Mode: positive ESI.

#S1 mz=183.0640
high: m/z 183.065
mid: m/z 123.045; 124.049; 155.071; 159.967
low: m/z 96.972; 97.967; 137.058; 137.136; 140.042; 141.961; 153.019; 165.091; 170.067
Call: C9H11O4+; most likely C9H10O4 as [M+H]+. No structure assigned. Eluted at 2.6 min.

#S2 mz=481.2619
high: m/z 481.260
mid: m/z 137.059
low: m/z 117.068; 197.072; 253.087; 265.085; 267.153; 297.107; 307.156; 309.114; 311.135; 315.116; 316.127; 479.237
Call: Ion formula probably C20H42NaO11+. This ion alone may not settle the call. Eluted at 2.7 min.

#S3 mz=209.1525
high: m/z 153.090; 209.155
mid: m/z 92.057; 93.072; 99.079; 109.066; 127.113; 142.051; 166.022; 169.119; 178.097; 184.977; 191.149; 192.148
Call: Composition C13H21O2+; not identified further. This scan alone may not settle the call. Eluted at 2.6 min.

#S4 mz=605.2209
high: m/z 605.224 [precursor]
low: m/z 247.171 [C16H23O2+]; 249.122; 251.122; 287.120; 307.124; 317.089; 323.145; 338.186; 353.201; 364.187; 365.157; 385.174; 441.151 [C22H26NaO8+]
Call: Tentatively Lyoniresinol 9'-glucoside, COc1cc(C2c3c(cc(OC)c(O)c3OC)CC(CO)C2COC2OC(CO)C(O)C(O)C2O)cc(OC)c1O or a related isomer (C28H38O13, [M+Na]+). This scan alone may not settle the call. Eluted at 2.6 min.
Possible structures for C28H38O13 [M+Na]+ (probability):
Lyoniresinol 9'-glucoside, COc1cc(C2c3c(cc(OC)c(O)c3OC)CC(CO)C2COC2OC(CO)C(O)C(O)C2O)cc(OC)c1O (0.52)
none of these (0.48)

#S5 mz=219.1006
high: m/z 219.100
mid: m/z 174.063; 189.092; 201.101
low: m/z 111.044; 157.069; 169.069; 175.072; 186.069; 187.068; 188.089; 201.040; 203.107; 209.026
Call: Composition C13H15O3+; not identified further. This scan alone may not settle the call. Eluted at 2.6 min.

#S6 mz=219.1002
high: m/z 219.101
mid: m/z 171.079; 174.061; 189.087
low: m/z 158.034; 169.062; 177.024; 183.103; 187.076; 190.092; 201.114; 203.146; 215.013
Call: Composition C13H15O3+; not identified further. This scan alone may not settle the call. Eluted at 2.6 min.

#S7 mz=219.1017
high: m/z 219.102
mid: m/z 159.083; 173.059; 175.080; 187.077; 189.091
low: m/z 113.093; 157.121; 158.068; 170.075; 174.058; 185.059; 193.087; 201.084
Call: Ion formula probably C13H15O3+. Eluted at 2.7 min.

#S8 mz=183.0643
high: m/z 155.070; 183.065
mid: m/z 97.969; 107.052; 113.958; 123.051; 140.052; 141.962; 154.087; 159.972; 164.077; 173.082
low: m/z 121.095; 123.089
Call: C9H11O4+; most likely C9H10O4 as [M+H]+. No structure assigned. Eluted at 2.6 min.

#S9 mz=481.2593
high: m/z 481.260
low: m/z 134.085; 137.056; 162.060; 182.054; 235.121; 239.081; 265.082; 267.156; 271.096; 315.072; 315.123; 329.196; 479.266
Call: Composition C20H42NaO11+; not identified further. This ion alone may not settle the call. Eluted at 2.7 min.

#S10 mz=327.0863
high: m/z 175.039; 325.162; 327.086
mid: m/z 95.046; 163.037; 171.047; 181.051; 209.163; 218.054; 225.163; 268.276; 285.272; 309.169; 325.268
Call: Ion formula probably C18H15O6+. Eluted at 2.7 min.

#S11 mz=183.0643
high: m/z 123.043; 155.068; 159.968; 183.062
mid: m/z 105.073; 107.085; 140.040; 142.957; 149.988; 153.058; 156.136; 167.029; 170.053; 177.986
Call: Losses from the precursor: C2H4O2 to 123.043. Low-mass fragments fit 107.085 C8H11+. Eluted at 2.6 min.

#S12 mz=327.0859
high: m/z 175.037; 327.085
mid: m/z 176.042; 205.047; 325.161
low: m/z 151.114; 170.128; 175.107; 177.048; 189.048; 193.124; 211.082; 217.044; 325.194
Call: Ion formula probably C18H15O6+. This scan alone may not settle the call. Much of the strong signal is not assigned to this ion. Eluted at 2.6 min.

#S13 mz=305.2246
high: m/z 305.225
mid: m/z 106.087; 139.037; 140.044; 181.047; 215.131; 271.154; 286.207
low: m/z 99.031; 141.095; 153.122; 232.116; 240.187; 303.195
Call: Low-mass fragments fit 106.087 C4H12NO2+. Eluted at 2.7 min.

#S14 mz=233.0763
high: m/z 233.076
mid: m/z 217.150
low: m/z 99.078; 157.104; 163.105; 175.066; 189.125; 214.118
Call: Ion formula probably C11H14NaO4+. This scan alone may not settle the call. Eluted at 2.6 min.

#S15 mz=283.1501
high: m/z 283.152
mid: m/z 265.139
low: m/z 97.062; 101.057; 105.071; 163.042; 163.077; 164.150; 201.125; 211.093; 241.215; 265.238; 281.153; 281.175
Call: Losses from the precursor: H2O to 265.139. Eluted at 2.6 min.

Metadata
Sample origin: Homo sapiens
Instrument: maXis
Preparation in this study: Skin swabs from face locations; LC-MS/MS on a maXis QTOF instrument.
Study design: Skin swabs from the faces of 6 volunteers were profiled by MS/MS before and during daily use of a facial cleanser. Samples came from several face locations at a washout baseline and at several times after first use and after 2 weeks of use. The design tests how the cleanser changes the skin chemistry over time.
Sample: material: facial skin swab; treatment: Colgate facial cleanser; time: day 1, 0 hours after first use
Title: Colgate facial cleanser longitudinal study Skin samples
